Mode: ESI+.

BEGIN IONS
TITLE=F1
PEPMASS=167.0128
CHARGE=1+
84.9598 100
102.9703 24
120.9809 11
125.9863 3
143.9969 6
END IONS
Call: Reads as inorganic or metal-containing ion. Confidence 0.80. Retention time: 130 s.

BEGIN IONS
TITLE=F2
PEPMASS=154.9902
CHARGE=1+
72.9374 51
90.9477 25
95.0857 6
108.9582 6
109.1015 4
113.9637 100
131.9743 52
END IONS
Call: Reads as inorganic or metal-containing ion. Confidence 0.80. Retention time: 138 s.

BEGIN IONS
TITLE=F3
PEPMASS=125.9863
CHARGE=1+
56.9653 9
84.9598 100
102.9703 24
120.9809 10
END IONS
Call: Probably not a sample metabolite as such: calcium adduct ion, CaC3H4NO2+. Confidence 0.65. Retention time: 130 s.

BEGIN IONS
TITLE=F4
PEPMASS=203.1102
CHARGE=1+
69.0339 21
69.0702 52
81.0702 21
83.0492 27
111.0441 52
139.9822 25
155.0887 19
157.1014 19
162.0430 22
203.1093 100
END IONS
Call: By mass alone: 83.0492 C5H7O+, 81.0702 C6H9+, 69.0702 C5H9+, 69.0339 C4H5O+. Formula candidates: C10H19O2S+ (49% of fragment height). Retention time: 132 s.

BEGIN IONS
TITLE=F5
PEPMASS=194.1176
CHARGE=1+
58.0656 17 C3H8N+
89.0598 6
107.0489 3 C7H7O+
135.0441 51 C8H7O2+
136.0472 3
194.1177 100 precursor
END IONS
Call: Ion C11H16NO2+, likely [M]+ of C11H16NO2; structure open. Confidence 0.87. Retention time: 136 s.
Ranked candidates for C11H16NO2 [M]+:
(4-carboxyphenyl)methyl-trimethylazanium, C[N+](C)(C)Cc1ccc(C(=O)O)cc1 (0.57)
(3-carboxyphenyl)methyl-trimethylazanium, C[N+](C)(C)Cc1cccc(C(=O)O)c1 (0.06)
other (0.37)

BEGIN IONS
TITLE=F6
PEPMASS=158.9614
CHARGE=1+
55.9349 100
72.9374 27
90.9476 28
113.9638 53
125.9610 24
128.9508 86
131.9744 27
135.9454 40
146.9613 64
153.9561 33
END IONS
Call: Reads as inorganic or metal-containing ion. Confidence 0.80. Retention time: 139 s.

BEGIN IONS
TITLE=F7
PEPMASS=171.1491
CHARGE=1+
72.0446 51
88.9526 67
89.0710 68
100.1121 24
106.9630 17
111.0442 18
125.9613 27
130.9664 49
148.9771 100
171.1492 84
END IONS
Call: Ion C9H19N2O+, likely [M+H]+ of C9H18N2O; structure open. Some main peaks are unassigned, so the spectrum may be mixed. Retention time: 129 s.

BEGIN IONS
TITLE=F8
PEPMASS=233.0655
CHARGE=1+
84.9598 30
85.0650 31 C5H9O+
97.0285 66 C5H5O2+
111.0440 35 C6H7O2+
143.0703 44 C7H11O3+
157.0496 40 C7H9O4+
171.0653 100 C8H11O4+
186.0918 52
187.0950 11
210.9513 31
END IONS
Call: Ion C9H13O7+, likely [M+H]+ of C9H12O7; structure open. Confidence 0.90. Retention time: 127 s.
Ranked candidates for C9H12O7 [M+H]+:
Lyngbyacarbonate, COC(=O)CC1(CC(=O)OC)COC(=O)O1 (0.35)
other (0.65)

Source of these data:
Source given for the study: environmental samples
Acquired on: Q Exactive
Preparation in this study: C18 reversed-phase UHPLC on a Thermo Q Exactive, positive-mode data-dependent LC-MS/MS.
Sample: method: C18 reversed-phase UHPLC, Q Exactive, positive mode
Dataset: EMP 500 Metabolomics
Accession: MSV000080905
